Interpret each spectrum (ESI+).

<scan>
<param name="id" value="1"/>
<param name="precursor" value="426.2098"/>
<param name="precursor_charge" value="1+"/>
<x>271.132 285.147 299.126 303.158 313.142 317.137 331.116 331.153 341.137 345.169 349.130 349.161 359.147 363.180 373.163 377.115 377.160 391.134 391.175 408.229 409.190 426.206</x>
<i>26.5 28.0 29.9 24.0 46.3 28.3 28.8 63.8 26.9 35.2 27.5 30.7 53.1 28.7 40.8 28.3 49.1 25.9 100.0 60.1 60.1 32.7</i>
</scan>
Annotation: C21H32NO8+; most likely C21H28O8 as [M+NH4]+. No structure assigned. Elutes at 6.3 min.

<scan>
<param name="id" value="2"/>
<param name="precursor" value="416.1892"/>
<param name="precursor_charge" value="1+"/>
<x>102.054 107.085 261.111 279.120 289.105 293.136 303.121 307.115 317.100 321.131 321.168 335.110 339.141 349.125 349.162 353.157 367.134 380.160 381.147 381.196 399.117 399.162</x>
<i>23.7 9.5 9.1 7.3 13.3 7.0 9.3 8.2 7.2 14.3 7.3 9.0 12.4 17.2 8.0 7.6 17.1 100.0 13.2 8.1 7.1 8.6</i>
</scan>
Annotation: Ion formula C19H30NO9+; adduct and structure open. Elutes at 6.4 min.

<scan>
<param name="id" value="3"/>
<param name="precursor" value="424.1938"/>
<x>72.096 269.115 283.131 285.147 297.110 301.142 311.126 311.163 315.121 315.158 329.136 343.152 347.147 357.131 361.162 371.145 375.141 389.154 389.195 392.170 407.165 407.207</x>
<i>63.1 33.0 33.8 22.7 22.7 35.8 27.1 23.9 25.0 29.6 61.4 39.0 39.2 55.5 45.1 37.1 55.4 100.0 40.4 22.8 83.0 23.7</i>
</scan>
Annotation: C21H30NO8+; most likely C21H26O8 as [M+NH4]+. No structure assigned. Elutes at 6.3 min.

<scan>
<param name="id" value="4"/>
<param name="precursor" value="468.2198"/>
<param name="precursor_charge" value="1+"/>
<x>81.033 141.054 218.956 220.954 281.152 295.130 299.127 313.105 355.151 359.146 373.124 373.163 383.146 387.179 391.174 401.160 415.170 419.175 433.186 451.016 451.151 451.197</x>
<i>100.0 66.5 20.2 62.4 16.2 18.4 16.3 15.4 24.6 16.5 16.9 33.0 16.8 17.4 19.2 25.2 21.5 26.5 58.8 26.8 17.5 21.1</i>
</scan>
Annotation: C23H34NO9+; most likely C23H30O9 as [M+NH4]+. No structure assigned. Elutes at 6.3 min.

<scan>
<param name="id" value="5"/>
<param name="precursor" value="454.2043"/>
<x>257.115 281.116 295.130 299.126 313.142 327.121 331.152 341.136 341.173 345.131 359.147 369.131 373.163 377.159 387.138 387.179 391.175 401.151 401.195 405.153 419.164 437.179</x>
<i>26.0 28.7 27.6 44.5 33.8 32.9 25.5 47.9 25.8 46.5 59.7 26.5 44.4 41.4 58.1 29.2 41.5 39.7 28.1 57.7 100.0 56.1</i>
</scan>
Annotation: Losses from the precursor: NH3 to 437.179. C22H32NO9+; most likely C22H28O9 as [M+NH4]+. No structure assigned. Elutes at 6.3 min.

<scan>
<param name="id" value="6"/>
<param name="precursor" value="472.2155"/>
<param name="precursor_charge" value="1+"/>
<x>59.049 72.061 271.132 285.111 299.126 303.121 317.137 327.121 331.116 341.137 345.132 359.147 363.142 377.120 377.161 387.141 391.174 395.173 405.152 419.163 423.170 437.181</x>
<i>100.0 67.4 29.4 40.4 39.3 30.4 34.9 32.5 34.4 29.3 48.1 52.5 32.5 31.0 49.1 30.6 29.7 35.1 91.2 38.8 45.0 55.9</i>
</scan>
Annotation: C22H34NO10+; most likely C22H30O10 as [M+NH4]+. No structure assigned. Elutes at 6.3 min.

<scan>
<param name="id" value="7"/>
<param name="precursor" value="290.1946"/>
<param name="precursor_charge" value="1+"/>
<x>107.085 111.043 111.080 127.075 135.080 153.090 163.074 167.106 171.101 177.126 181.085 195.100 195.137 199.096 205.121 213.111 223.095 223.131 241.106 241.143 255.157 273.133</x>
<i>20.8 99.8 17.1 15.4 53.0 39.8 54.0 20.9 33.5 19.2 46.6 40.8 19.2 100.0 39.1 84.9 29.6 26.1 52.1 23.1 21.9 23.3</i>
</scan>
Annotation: Losses from the precursor: H2O + NH3 to 255.157. C14H28NO5+; most likely C14H24O5 as [M+NH4]+. No structure assigned. Elutes at 6.3 min.

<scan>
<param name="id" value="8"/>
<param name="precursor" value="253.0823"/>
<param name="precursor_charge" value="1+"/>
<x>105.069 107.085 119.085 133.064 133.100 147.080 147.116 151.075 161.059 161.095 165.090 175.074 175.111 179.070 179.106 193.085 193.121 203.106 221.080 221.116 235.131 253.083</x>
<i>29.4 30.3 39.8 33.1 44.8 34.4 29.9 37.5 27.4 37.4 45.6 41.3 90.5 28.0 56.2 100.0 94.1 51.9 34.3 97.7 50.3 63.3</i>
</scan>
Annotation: C11H18KO4+; most likely C11H18O4 as [M+K]+. No structure assigned. This ion alone may not settle the call. Elutes at 6.3 min.

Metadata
Listed for the study as a whole: environmental samples, Synechococcus
MS platform: Q Exactive Plus
Preparation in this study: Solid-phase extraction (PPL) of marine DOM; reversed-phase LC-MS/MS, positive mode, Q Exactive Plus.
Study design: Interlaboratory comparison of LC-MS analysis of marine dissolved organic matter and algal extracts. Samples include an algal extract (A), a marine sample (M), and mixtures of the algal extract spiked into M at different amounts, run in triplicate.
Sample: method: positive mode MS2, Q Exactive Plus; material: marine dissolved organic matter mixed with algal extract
Data set: DOM Inter-Laboratory-LCMS-2021-Lab030
